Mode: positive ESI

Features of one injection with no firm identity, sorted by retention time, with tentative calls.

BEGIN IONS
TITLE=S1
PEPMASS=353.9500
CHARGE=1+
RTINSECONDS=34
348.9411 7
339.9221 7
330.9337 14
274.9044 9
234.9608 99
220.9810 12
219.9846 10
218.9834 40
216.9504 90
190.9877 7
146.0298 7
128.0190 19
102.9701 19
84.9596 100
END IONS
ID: Reads as inorganic or metal-containing ion.

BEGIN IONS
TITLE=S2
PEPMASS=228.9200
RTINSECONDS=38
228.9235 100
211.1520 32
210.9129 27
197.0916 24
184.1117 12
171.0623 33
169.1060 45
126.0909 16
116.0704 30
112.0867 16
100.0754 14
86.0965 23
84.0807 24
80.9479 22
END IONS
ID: No confident formula. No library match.

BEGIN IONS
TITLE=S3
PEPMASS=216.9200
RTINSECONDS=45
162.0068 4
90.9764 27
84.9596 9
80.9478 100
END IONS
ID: Reads as inorganic or metal-containing ion. This scan alone may not settle the call.

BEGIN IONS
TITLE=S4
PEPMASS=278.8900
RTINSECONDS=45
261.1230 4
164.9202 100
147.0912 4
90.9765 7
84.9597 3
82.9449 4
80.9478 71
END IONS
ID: Reads as inorganic or metal-containing ion.

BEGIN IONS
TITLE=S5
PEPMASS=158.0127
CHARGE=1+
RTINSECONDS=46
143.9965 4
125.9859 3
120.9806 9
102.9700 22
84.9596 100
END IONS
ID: Reads as calcium adduct ion (CaC4H8NO3+).

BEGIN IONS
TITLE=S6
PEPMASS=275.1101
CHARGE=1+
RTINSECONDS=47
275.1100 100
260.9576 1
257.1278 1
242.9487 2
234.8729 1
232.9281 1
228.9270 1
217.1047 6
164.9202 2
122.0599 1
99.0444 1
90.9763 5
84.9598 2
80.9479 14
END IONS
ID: Reads as inorganic or metal-containing ion.

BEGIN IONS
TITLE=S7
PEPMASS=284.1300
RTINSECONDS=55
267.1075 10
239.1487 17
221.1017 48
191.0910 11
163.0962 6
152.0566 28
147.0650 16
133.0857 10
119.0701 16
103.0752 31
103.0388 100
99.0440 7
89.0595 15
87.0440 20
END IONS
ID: Fragments with one fitting formula: 119.0701 C5H11O3+, 103.0752 C5H11O2+, 103.0388 C4H7O3+, 99.0440 C5H7O2+, 89.0595 C4H9O2+, 87.0440 C4H7O2+. No confident formula. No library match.

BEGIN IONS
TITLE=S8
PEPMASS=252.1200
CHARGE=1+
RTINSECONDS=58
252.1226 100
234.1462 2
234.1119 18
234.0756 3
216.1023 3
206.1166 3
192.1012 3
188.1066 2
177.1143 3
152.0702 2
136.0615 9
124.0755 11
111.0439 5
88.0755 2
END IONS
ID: Tentative composition C13H18NO4+.
Assigned peaks: m/z 88.0755 C4H10NO+; m/z 111.0439 C6H7O2+; m/z 124.0755 C7H10NO+; m/z 152.0702 C8H10NO2+; m/z 177.1143 C11H15NO+•; m/z 188.1066 C12H14NO+; m/z 192.1012 C11H14NO2+; m/z 206.1166 C12H16NO2+; m/z 216.1023 C13H14NO2+; m/z 234.1119 C13H16NO3+; m/z 252.1226 C13H18NO4+ precursor

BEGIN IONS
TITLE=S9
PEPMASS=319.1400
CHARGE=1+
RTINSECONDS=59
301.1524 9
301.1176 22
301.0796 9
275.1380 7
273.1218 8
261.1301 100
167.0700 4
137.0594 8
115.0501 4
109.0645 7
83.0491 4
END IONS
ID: Fragments with one fitting formula: 137.0594 C8H9O2+, 109.0645 C7H9O+. No confident formula. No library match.

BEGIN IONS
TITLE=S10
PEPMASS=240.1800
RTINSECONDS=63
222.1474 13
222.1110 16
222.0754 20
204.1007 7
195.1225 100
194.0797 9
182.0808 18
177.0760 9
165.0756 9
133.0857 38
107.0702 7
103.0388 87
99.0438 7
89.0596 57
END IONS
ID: Likely formula C10H22O5 ([M+NH4]+, ion C10H26NO5+).
Assigned peaks: m/z 89.0596 C4H9O2+; m/z 99.0438 C5H7O2+; m/z 103.0388 C4H7O3+; m/z 107.0702 C4H11O3+; m/z 195.1225 C8H19O5+

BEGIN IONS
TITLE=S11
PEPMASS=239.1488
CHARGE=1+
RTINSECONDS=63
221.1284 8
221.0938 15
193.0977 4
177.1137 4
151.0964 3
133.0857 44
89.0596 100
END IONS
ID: Fragments with one fitting formula: 89.0596 C4H9O2+. Possible markers: 89.0596 (polyethylene glycol unit). Formula candidates: C10H23O6+, score 0.68. If right, neutral C10H22O6, [M+H]+. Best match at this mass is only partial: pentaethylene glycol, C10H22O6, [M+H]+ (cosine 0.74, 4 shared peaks).

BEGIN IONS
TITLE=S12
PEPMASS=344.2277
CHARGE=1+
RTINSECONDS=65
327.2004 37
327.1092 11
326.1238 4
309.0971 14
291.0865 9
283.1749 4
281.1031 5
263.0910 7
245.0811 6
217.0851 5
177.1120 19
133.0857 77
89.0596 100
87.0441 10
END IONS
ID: Likely heptaethylene glycol, OCCOCCOCCOCCOCCOCCOCCO or a close isomer (C14H30O8, [M+NH4]+).
Chance of each structure for C14H30O8 [M+NH4]+: 0.14 heptaethylene glycol, OCCOCCOCCOCCOCCOCCOCCO; 0.86 something else
Assigned peaks: m/z 87.0441 C4H7O2+; m/z 89.0596 C4H9O2+; m/z 177.1120 C8H17O4+; m/z 283.1749 C12H27O7+; m/z 327.2004 C14H31O8+

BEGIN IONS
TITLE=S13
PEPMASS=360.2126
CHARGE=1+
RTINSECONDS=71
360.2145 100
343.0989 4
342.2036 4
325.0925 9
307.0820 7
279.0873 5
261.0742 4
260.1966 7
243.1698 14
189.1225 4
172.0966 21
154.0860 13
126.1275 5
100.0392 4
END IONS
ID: Formula candidates: C16H30N3O6+, score 0.73. If right, neutral C16H29N3O6, [M+H]+. Under C16H30N3O6+: fragment formulas: 260.1966 C12H26N3O3+, 243.1698 C12H23N2O3+, 189.1225 C8H17N2O3+, 172.0966 C8H14NO3+, 154.0860 C8H12NO2+, 126.1275 C8H16N+, 100.0392 C4H6NO2+. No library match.

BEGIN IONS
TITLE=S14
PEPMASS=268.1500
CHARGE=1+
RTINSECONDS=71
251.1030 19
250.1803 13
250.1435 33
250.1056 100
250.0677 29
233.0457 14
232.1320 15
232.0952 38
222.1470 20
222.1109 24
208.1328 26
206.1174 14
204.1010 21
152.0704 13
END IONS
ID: No confident formula. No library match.

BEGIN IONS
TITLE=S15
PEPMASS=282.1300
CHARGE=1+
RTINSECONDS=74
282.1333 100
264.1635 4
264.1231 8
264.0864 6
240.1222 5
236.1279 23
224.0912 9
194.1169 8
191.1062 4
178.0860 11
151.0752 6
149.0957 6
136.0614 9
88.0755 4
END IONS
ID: Fragments with one fitting formula: 136.0614 C5H6N5+, 88.0755 C4H10NO+. Possible markers: 136.0614 (protonated adenine). No confident formula. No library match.

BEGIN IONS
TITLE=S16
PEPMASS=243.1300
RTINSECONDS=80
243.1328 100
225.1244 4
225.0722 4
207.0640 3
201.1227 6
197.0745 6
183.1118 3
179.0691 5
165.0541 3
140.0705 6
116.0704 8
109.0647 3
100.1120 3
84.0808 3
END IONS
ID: Fragments with one fitting formula: 116.0704 C5H10NO2+, 100.1120 C6H14N+, 84.0808 C5H10N+. Possible markers: 84.0808 (lysine or pipecolate immonium). No confident formula. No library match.

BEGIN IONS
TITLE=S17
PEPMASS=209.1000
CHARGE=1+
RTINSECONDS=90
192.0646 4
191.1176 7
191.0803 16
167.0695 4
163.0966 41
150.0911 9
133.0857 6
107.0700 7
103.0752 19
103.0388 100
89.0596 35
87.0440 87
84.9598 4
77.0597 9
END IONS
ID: Fragments with one fitting formula: 107.0700 C4H11O3+, 103.0752 C5H11O2+, 103.0388 C4H7O3+, 89.0596 C4H9O2+, 87.0440 C4H7O2+, 77.0597 C3H9O2+. Possible markers: 89.0596 (polyethylene glycol unit). No confident formula. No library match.

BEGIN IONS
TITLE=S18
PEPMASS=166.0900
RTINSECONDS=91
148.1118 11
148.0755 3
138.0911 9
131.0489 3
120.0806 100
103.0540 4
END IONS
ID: No confident formula. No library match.

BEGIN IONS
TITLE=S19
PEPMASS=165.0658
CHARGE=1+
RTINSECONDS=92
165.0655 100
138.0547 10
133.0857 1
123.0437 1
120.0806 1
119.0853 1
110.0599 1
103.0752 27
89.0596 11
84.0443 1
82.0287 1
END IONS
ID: Composition C8H9N2O2+; not identified further.

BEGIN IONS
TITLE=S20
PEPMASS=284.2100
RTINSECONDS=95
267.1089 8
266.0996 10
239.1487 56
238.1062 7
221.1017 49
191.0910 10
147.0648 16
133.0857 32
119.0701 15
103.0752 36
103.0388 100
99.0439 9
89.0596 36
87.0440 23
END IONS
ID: No confident formula. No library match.

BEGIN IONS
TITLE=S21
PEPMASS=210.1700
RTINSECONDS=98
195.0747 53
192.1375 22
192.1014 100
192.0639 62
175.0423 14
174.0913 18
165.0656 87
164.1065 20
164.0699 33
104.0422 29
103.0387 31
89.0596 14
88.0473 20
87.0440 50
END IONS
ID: No confident formula. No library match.

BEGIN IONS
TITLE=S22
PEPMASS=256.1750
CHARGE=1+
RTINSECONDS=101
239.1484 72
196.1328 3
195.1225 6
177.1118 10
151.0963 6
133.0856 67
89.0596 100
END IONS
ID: Tentatively pentaethylene glycol, OCCOCCOCCOCCOCCO (C10H22O6, [M+NH4]+). Likely class: Organooxygen compounds.
Chance of each structure for C10H22O6 [M+NH4]+: 0.51 pentaethylene glycol, OCCOCCOCCOCCOCCO; 0.49 something else
Assigned peaks: m/z 89.0596 C4H9O2+; m/z 151.0963 C6H15O4+; m/z 177.1118 C8H17O4+; m/z 195.1225 C8H19O5+; m/z 239.1484 C10H23O6+

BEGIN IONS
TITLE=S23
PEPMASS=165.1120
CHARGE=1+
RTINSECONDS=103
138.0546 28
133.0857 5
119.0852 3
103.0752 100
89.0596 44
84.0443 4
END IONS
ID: [M+H]+ of C7H16O4, probably Triethylene glycol monomethyl ether, COCCOCCOCCO. Likely class: Organooxygen compounds.
Chance of each structure for C7H16O4 [M+H]+: 0.75 Triethylene glycol monomethyl ether, COCCOCCOCCO; 0.25 something else
Assigned peaks: m/z 89.0596 C4H9O2+; m/z 103.0752 C5H11O2+

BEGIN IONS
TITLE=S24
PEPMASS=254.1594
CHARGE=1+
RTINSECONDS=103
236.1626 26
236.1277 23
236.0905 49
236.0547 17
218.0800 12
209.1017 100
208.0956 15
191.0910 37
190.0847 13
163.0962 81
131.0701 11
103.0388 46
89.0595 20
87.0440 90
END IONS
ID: Likely formula C10H20O6 ([M+NH4]+, ion C10H24NO6+).
Assigned peaks: m/z 87.0440 C4H7O2+; m/z 89.0595 C4H9O2+; m/z 103.0388 C4H7O3+; m/z 131.0701 C6H11O3+; m/z 163.0962 C7H15O4+; m/z 191.0910 C8H15O5+; m/z 209.1017 C8H17O6+

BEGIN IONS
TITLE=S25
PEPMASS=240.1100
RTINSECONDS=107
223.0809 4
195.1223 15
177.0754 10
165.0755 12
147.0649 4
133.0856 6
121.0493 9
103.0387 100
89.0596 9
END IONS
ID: Fragments with one fitting formula: 103.0387 C4H7O3+, 89.0596 C4H9O2+. Formula candidates: C7H19N3O4P+, score 0.18. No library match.

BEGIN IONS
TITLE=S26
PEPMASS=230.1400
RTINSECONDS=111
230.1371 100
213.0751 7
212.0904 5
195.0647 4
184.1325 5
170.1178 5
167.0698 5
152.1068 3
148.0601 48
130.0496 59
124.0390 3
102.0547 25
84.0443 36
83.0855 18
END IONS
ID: Fragments with one fitting formula: 170.1178 C9H16NO2+, 152.1068 C9H14NO+, 148.0601 C5H10NO4+, 130.0496 C5H8NO3+, 102.0547 C4H8NO2+, 84.0443 C4H6NO+, 83.0855 C6H11+. Possible markers: 84.0443 (glutamate or glutamine fragment). No confident formula. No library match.

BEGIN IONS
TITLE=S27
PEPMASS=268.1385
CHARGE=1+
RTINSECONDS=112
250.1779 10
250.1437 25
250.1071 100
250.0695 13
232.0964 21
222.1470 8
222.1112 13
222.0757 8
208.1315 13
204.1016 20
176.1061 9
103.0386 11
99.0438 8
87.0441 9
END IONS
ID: Fragments with one fitting formula: 103.0386 C4H7O3+, 87.0441 C4H7O2+. No confident formula. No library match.

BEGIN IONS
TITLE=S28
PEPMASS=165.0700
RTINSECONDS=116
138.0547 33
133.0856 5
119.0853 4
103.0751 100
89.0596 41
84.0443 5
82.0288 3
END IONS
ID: Fragments with one fitting formula: 103.0751 C5H11O2+, 89.0596 C4H9O2+. Possible markers: 89.0596 (polyethylene glycol unit). No confident formula. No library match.

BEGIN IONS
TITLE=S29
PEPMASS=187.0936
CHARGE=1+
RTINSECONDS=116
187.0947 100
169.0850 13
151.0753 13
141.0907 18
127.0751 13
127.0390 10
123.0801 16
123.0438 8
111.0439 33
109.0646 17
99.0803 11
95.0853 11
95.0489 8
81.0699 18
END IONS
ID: Fragments with one fitting formula: 127.0390 C6H7O3+, 111.0439 C6H7O2+. No confident formula. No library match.
